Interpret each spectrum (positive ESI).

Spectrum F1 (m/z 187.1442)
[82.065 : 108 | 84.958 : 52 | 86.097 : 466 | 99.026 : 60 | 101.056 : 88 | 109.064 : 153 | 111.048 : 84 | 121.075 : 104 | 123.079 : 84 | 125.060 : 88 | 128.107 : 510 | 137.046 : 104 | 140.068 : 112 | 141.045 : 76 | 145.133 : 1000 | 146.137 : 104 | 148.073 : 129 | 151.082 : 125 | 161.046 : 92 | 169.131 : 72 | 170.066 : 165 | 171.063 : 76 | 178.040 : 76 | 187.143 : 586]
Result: Neutral losses: C2H2O to 145.133. [M+H]+ of C9H18N2O2; best candidate, uncertain: N-(5-acetamidopentyl)acetamide, CC(=O)NCCCCCNC(C)=O. Retention time: 0.8 min.
Possible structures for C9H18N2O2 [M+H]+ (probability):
N-(5-acetamidopentyl)acetamide, CC(=O)NCCCCCNC(C)=O: 61%
none of these: 39%

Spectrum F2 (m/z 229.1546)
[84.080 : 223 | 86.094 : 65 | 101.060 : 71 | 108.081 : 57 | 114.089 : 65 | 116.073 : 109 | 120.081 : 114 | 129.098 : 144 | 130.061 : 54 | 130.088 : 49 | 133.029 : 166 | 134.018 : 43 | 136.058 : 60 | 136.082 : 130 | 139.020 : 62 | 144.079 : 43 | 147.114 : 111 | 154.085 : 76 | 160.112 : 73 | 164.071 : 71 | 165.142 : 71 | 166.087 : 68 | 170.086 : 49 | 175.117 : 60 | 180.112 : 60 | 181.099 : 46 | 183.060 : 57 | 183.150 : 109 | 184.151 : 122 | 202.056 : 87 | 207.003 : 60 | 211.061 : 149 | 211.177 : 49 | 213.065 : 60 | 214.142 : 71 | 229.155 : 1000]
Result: Best ion formula, uncertain: C11H21N2O3+. A better scan would help confirm this. Retention time: 0.7 min.

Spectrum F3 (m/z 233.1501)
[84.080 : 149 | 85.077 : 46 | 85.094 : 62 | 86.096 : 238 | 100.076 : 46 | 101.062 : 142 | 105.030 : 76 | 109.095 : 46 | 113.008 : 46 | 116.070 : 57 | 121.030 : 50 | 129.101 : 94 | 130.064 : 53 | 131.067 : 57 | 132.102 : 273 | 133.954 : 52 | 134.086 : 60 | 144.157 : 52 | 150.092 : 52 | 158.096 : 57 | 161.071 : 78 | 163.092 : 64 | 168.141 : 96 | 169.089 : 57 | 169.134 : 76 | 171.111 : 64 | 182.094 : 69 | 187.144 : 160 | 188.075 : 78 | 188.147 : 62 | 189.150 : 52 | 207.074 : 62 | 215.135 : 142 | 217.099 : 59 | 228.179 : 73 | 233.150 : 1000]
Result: Neutral losses: CH2O2 to 187.144, CH2O2 + H2O to 169.134. Assigned ions: 187.144 C9H19N2O2+, 169.134 C9H17N2O+, 132.102 C6H14NO2+, 105.030 C2H5N2O3+, 86.096 C5H12N+, 84.080 C5H10N+. Best ion formula, uncertain: C10H21N2O4+. Retention time: 0.6 min.

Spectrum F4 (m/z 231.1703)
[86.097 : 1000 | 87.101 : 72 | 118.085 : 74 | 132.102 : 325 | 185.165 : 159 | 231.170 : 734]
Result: Neutral losses: CH2O2 to 185.165. Ion C11H23N2O3+, likely [M+H]+ of C11H22N2O3; structure open. A better scan would help confirm this. Retention time: 0.9 min.

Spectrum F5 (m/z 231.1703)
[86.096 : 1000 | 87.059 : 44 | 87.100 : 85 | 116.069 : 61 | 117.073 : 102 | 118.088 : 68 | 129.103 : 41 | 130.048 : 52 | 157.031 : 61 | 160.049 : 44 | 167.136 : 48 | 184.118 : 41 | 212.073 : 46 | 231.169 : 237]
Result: Ion C11H23N2O3+, likely [M+H]+ of C11H22N2O3; structure open. Retention time: 0.9 min.

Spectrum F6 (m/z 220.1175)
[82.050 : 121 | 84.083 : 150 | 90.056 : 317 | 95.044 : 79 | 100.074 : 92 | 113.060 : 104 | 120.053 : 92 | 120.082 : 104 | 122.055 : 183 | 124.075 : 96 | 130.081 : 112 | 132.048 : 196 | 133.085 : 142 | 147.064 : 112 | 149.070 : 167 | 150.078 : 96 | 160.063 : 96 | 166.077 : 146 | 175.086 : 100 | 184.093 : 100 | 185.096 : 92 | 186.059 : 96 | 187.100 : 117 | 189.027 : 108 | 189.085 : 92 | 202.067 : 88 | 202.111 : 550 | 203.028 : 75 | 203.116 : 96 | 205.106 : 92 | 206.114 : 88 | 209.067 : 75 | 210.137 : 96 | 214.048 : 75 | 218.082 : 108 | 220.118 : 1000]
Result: Ion formula C9H18NO5+; adduct and structure open. A better scan would help confirm this. Retention time: 0.6 min.

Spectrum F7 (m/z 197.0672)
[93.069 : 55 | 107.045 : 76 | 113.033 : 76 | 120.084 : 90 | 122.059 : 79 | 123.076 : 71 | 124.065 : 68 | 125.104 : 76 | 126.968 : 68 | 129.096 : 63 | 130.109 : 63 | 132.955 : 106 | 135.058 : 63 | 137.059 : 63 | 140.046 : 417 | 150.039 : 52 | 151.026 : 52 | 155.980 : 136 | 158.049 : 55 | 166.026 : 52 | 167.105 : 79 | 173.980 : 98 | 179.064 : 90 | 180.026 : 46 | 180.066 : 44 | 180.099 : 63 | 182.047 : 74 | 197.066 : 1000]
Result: Neutral losses: CH5N to 166.026, C2H6O to 151.026. Ion formula C7H9N4O3+; adduct and structure open. A better scan would help confirm this. Retention time: 0.8 min.

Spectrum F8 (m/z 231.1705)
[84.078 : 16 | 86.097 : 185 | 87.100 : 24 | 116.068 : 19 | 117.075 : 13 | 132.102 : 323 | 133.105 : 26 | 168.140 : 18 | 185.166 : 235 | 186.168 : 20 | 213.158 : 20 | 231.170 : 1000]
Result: Neutral losses: CH2O2 to 185.166. Ion C11H23N2O3+, likely [M+H]+ of C11H22N2O3; structure open. A better scan would help confirm this. Retention time: 0.9 min.
Possible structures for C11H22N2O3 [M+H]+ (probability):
Valylleucine, CC(C)CC(NC(=O)C(N)C(C)C)C(=O)O: 7%
ValylIsoleucine, CCC(C)C(NC(=O)C(N)C(C)C)C(=O)O: 6%
Leucylvaline, CC(C)CC(N)C(=O)NC(C(=O)O)C(C)C: 5%
CCCCNCC(=O)NC(C(=O)O)C(C)C: 3%
2-(5-aminopentanoylamino)-4-methylpentanoic acid, CC(C)CC(NC(=O)CCCCN)C(=O)O: 3%
none of these: 76%

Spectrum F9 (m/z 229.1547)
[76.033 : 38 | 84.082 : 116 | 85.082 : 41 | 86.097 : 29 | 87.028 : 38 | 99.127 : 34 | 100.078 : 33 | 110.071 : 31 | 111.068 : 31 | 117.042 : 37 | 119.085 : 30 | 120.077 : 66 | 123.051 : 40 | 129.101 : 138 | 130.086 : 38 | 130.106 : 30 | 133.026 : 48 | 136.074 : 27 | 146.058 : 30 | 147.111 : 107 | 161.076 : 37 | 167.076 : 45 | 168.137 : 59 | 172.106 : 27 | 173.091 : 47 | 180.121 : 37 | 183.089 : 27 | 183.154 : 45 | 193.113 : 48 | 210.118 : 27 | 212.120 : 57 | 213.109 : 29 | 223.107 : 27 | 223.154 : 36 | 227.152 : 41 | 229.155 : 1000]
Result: Neutral losses: C4H8 to 173.091. Best ion formula, uncertain: C11H21N2O3+. A better scan would help confirm this. Retention time: 0.6 min.

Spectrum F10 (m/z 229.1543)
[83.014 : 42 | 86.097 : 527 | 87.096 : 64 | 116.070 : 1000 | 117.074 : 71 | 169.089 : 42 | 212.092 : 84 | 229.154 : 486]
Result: Ion C11H21N2O3+, likely [M+H]+ of C11H20N2O3; structure open. A better scan would help confirm this. Retention time: 0.8 min.

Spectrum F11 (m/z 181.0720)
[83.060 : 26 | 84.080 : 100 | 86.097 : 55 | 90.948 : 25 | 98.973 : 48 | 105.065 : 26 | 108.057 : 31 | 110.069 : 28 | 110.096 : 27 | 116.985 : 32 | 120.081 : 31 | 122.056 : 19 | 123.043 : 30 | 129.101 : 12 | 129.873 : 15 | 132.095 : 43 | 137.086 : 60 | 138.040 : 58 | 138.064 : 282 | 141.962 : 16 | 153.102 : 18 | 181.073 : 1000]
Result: Ion formula C7H9N4O2+; adduct and structure open. Retention time: 0.7 min.

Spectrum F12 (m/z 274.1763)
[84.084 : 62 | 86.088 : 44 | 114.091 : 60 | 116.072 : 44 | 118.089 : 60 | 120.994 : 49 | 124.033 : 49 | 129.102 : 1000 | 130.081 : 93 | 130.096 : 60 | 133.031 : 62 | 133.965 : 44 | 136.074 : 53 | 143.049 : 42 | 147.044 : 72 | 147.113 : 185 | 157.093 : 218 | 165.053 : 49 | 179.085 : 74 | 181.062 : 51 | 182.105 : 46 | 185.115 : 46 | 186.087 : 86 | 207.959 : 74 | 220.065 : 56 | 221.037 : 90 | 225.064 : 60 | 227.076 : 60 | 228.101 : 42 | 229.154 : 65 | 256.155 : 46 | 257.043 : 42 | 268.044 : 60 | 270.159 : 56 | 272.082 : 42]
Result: Best ion formula, uncertain: C12H24N3O4+. Retention time: 0.8 min.
Possible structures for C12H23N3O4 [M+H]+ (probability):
Gly-Val-Val, CC(C)C(NC(=O)C(NC(=O)CN)C(C)C)C(=O)O: 19%
none of these: 81%

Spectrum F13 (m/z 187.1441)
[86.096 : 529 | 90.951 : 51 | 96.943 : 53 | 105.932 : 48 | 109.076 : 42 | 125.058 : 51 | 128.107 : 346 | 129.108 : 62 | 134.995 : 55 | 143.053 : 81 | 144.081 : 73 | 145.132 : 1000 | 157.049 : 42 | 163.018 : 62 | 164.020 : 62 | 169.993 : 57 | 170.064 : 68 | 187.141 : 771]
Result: Small ions: 128.107 C7H14NO+, 86.096 C5H12N+. No confident formula. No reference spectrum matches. Retention time: 0.8 min.

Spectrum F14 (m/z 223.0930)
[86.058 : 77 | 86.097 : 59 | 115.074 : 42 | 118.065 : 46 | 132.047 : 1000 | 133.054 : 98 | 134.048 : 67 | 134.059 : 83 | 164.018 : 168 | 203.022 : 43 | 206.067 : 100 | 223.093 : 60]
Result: Neutral losses: NH3 to 206.067. Ranked ion formulas (unconfirmed): C8H19N2OS2+ (32% of fragment height). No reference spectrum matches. Retention time: 0.8 min.

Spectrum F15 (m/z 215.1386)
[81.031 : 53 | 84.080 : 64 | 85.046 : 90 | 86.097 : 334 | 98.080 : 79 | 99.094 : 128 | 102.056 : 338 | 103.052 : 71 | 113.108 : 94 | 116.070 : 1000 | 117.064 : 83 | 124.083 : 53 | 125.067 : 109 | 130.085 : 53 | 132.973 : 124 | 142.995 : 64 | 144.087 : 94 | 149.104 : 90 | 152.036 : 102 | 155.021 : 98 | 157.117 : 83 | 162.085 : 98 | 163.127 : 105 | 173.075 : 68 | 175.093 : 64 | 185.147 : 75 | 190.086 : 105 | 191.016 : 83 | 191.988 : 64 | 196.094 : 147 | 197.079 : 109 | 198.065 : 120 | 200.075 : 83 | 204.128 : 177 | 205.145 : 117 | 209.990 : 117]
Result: Neutral losses: C5H7NO3 to 86.097. Best ion formula, uncertain: C10H19N2O3+. Retention time: 0.6 min.

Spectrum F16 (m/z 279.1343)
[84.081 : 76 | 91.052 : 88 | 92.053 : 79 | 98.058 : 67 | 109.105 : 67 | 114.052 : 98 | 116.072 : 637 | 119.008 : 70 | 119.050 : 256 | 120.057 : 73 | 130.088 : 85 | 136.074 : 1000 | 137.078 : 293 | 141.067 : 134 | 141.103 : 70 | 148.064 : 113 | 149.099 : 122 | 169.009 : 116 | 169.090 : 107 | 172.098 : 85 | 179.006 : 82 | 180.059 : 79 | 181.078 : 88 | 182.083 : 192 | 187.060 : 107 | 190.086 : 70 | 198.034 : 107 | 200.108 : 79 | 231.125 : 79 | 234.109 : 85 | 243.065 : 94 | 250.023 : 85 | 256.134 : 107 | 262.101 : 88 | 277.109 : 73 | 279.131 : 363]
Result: Best ion formula, uncertain: C14H19N2O4+. Retention time: 0.7 min.
